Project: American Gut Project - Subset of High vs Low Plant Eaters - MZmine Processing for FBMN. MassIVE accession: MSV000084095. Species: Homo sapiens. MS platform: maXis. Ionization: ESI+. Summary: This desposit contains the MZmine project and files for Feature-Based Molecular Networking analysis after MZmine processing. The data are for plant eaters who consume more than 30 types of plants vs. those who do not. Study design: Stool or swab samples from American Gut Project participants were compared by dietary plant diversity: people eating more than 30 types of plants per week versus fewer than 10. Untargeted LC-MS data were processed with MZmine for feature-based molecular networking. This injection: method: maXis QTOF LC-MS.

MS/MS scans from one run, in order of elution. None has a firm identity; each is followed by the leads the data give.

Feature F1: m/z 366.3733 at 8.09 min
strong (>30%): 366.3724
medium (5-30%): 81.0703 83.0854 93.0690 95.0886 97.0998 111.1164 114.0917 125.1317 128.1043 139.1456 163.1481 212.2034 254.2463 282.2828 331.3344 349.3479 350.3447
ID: A weak lead: FA 24:1 amide, C24H47NO, [M+H]+.
Annotated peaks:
  m/z 81.0703 C6H9+
  m/z 83.0854 C6H11+
  m/z 93.0690 C7H9+
  m/z 111.1164 C8H15+
  m/z 114.0917 C6H12NO+
  m/z 125.1317 C9H17+
  m/z 163.1481 C12H19+
  m/z 331.3344 C24H43+ (H2O + NH3 lost)
  m/z 349.3479 C24H45O+ (NH3 lost)
  m/z 366.3724 C24H48NO+ (precursor)

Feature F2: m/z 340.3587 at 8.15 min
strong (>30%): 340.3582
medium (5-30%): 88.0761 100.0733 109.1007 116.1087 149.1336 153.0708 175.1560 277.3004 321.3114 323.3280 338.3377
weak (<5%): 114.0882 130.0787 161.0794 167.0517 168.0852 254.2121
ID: Best ion formula, uncertain: C22H46NO+. A better scan would help confirm this.

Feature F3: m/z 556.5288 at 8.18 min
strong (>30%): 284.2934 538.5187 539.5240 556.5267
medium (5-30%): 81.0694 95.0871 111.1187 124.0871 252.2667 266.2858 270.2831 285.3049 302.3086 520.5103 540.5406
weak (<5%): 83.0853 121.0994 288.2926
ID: Likely formula C34H69NO4 ([M+H]+, ion C34H70NO4+). A better scan would help confirm this.
Annotated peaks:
  m/z 81.0694 C6H9+
  m/z 83.0853 C6H11+
  m/z 266.2858 C18H36N+
  m/z 284.2934 C18H38NO+
  m/z 520.5103 C34H66NO2+ (2 H2O lost)
  m/z 538.5187 C34H68NO3+ (H2O lost)
  m/z 556.5267 C34H70NO4+ (precursor)

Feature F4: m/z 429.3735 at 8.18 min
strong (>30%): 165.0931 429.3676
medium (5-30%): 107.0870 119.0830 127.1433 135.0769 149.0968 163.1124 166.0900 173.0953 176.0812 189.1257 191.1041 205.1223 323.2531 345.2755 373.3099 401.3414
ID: Losses from the precursor: C2H4 to 401.3414, C4H8 to 373.3099. Fragments with one fitting formula: 163.1124 C11H15O+, 149.0968 C10H13O+. Formula: undetermined. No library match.

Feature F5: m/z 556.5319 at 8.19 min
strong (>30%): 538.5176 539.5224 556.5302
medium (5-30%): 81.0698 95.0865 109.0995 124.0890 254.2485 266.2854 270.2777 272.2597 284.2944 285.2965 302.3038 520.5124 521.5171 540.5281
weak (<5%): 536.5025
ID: Likely the lipid Cer 34:0;O3 (C34H69NO4, [M+H]+).
Annotated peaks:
  m/z 81.0698 C6H9+
  m/z 95.0865 C7H11+
  m/z 254.2485 C16H32NO+
  m/z 266.2854 C18H36N+
  m/z 270.2777 C17H36NO+
  m/z 272.2597 C16H34NO2+
  m/z 284.2944 C18H38NO+
  m/z 302.3038 C18H40NO2+
  m/z 538.5176 C34H68NO3+ (H2O lost)
  m/z 556.5302 C34H70NO4+ (precursor)

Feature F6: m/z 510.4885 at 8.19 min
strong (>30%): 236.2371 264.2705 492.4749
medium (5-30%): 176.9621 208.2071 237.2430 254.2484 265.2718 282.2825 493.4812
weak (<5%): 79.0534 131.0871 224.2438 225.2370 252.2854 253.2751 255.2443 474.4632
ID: Likely formula C32H63NO3 ([M+H]+, ion C32H64NO3+). A better scan would help confirm this.
Annotated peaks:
  m/z 208.2071 C14H26N+
  m/z 236.2371 C16H30N+
  m/z 254.2484 C16H32NO+
  m/z 492.4749 C32H62NO2+ (H2O lost)

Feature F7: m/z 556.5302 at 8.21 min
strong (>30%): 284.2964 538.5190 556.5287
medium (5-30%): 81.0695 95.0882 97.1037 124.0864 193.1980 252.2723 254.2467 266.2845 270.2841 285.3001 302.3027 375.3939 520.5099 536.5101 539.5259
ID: Likely formula C34H69NO4 ([M+H]+, ion C34H70NO4+).
Annotated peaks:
  m/z 81.0695 C6H9+
  m/z 254.2467 C16H32NO+
  m/z 266.2845 C18H36N+
  m/z 284.2964 C18H38NO+
  m/z 520.5099 C34H66NO2+ (2 H2O lost)
  m/z 538.5190 C34H68NO3+ (H2O lost)

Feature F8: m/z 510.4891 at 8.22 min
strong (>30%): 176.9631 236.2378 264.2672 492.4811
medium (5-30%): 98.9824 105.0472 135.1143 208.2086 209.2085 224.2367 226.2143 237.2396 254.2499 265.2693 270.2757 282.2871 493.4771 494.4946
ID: Likely formula C32H63NO3 ([M+H]+, ion C32H64NO3+).

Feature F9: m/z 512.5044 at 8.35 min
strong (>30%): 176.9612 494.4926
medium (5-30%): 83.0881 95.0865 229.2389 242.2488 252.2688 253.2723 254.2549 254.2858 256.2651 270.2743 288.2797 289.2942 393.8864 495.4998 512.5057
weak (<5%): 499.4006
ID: Likely formula C32H65NO3 ([M+H]+, ion C32H66NO3+).
Annotated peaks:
  m/z 95.0865 C7H11+
  m/z 242.2488 C15H32NO+
  m/z 252.2688 C17H34N+
  m/z 254.2858 C17H36N+
  m/z 256.2651 C16H34NO+
  m/z 494.4926 C32H64NO2+ (H2O lost)
  m/z 512.5057 C32H66NO3+ (precursor)

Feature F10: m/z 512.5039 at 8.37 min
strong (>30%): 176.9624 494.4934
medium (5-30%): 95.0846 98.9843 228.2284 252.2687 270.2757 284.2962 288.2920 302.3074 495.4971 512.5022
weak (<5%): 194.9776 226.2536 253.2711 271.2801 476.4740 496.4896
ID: Likely the lipid Cer 32:0;O2 (C32H65NO3, [M+H]+).
Annotated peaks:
  m/z 226.2536 C15H32N+
  m/z 252.2687 C17H34N+
  m/z 284.2962 C18H38NO+
  m/z 494.4934 C32H64NO2+ (H2O lost)
  m/z 512.5022 C32H66NO3+ (precursor)

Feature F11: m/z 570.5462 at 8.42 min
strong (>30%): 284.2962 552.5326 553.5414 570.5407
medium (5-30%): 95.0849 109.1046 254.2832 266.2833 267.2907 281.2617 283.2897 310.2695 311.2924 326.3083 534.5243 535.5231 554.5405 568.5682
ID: Losses from the precursor: 2 H2O to 534.5243. Candidate ion formulas, none certain: C35H72NO4+ (score 0.95, explains 60%). If right, neutral C35H71NO4, [M+H]+. Under C35H72NO4+: fragment formulas: 552.5326 C35H70NO3+, 534.5243 C35H68NO2+, 284.2962 C18H38NO+, 266.2833 C18H36N+, 254.2832 C17H36N+, 95.0849 C7H11+. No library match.

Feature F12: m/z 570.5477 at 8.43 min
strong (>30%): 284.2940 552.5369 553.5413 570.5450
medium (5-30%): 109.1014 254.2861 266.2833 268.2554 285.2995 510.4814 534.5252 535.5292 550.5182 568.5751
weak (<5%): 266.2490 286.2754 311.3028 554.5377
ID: A weak lead: Cer 35:0;O3, C35H71NO4, [M+H]+.
Annotated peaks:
  m/z 109.1014 C8H13+
  m/z 266.2833 C18H36N+
  m/z 284.2940 C18H38NO+
  m/z 286.2754 C17H36NO2+
  m/z 534.5252 C35H68NO2+ (2 H2O lost)
  m/z 552.5369 C35H70NO3+ (H2O lost)
  m/z 570.5450 C35H72NO4+ (precursor)

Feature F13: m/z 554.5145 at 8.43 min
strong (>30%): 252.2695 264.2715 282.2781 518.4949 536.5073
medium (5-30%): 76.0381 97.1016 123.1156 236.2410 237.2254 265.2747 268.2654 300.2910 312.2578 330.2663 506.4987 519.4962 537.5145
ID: The ion is C34H68NO4+.

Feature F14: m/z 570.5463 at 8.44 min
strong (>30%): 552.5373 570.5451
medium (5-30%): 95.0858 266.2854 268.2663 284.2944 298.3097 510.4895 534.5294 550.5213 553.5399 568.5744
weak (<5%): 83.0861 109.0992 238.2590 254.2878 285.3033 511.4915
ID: A weak lead: Cer 35:0;O3, C35H71NO4, [M+H]+.
Annotated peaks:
  m/z 95.0858 C7H11+
  m/z 266.2854 C18H36N+
  m/z 284.2944 C18H38NO+
  m/z 298.3097 C19H40NO+
  m/z 510.4895 C32H64NO3+ (C3H8O lost)
  m/z 552.5373 C35H70NO3+ (H2O lost)
  m/z 570.5451 C35H72NO4+ (precursor)

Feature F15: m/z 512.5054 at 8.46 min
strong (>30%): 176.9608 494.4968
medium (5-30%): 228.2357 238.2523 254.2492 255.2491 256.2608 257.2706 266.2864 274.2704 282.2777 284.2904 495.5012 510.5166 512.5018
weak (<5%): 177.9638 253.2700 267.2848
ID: The ion is C32H66NO3+.

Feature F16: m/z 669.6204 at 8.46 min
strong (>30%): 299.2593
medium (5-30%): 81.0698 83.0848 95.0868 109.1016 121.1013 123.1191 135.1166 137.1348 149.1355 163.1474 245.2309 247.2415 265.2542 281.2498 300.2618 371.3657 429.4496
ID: Fragments with one fitting formula: 163.1474 C12H19+, 135.1166 C10H15+, 121.1013 C9H13+, 109.1016 C8H13+, 83.0848 C6H11+, 81.0698 C6H9+. Candidate ion formulas, none certain: C45H81O3+ (score 0.35, explains 56%). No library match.

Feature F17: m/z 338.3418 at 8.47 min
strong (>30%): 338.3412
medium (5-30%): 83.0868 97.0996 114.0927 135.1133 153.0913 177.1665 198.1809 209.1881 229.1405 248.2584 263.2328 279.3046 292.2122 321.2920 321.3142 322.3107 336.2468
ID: The ion is C22H44NO+. A better scan would help confirm this.

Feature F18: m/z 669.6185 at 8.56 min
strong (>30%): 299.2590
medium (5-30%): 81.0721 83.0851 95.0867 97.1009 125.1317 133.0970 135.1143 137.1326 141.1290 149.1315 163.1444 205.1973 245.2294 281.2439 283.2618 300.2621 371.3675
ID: Candidate ion formulas, none certain: C45H81O3+ (score 0.66, explains 50%). If right, neutral C45H80O3, [M+H]+. Under C45H81O3+: assigned ions: 371.3675 C27H47+, 299.2590 C18H35O3+, 283.2618 C18H35O2+, 137.1326 C10H17+, 125.1317 C9H17+, 97.1009 C7H13+, 83.0851 C6H11+. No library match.

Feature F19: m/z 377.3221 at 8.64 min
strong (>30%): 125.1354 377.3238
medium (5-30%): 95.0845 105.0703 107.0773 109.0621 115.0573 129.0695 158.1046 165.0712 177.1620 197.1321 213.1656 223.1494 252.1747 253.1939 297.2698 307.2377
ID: Fragments with one fitting formula: 129.0695 C10H9+, 105.0703 C8H9+. Formula: undetermined. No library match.

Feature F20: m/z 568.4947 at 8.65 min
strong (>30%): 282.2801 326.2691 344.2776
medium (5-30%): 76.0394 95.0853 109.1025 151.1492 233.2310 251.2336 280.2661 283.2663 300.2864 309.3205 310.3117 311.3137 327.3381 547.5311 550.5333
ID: Best ion formula, uncertain: C34H66NO5+.
Candidates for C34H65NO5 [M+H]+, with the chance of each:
  CC(C)CCCCCCCCCCCC(=O)OC(CCCCCCCCCCCC(C)C)CC(=O)NCC(=O)O, p=0.14
  2-(8-octadecanoyloxytetradecanoylamino)acetic acid, CCCCCCCCCCCCCCCCCC(=O)OC(CCCCCC)CCCCCCC(=O)NCC(=O)O, p=0.03
  not listed, p=0.83
Annotated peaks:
  m/z 76.0394 C2H6NO2+
  m/z 95.0853 C7H11+
  m/z 151.1492 C11H19+
  m/z 282.2801 C18H36NO+
  m/z 310.3117 C20H40NO+
  m/z 326.2691 C19H36NO3+

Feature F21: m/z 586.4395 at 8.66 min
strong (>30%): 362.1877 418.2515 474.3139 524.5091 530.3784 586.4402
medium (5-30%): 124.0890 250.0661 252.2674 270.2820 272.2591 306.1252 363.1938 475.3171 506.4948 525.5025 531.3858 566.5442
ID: Likely formula C36H60NO3P ([M+H]+, ion C36H61NO3P+).
Annotated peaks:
  m/z 252.2674 C17H34N+
  m/z 306.1252 C16H21NO3P+
  m/z 362.1877 C20H29NO3P+
  m/z 418.2515 C24H37NO3P+
  m/z 474.3139 C28H45NO3P+
  m/z 530.3784 C32H53NO3P+ (C4H8 lost)
  m/z 531.3858 C32H54NO3P+•
  m/z 586.4402 C36H61NO3P+ (precursor)

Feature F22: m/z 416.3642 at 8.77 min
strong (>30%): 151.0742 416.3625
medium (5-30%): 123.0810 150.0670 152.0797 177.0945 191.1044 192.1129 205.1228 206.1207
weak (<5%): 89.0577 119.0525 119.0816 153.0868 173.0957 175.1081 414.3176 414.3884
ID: Fragments with one fitting formula: 123.0810 C8H11O+. Candidate ion formulas, none certain: C26H46N3O+ (score 0.10, explains 49%). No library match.

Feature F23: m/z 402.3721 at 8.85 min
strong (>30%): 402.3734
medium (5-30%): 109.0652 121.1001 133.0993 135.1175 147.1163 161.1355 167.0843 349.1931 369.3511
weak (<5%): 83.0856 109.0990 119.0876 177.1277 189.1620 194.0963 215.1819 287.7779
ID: Best ion formula, uncertain: C27H48NO+.

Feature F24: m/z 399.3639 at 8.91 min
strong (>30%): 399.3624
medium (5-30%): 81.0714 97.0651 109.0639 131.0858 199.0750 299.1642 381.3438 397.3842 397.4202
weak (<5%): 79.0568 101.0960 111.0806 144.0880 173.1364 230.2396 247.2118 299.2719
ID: Likely formula C28H46O ([M+H]+, ion C28H47O+). A better scan would help confirm this.
Candidates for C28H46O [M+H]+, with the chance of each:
  CCC(C)CCCC(C)C1CCC2C3CCC4=CC(=O)CCC4(C)C3CCC12C, p=0.25
  campest-4-en-3-one, CC(C)C(C)CCC(C)C1CCC2C3CCC4=CC(=O)CCC4(C)C3CCC12C, p=0.08
  CC(C)CCCC(C)C1CCC2C3C(C)CC4=CC(=O)CCC4(C)C3CCC12C, p=0.08
  CCC(CCCC(C)C)C1CCC2C3CCC4=CC(=O)CCC4(C)C3CCC12C, p=0.05
  not listed, p=0.54
Annotated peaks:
  m/z 97.0651 C6H9O+
  m/z 101.0960 C6H13O+
  m/z 109.0639 C7H9O+
  m/z 111.0806 C7H11O+
  m/z 131.0858 C10H11+
  m/z 299.2719 C22H35+
  m/z 399.3624 C28H47O+ (precursor)

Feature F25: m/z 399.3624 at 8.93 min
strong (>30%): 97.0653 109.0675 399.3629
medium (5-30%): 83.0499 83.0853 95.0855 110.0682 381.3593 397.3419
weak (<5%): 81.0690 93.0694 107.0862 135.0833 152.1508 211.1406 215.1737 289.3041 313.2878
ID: The ion is C28H47O+.
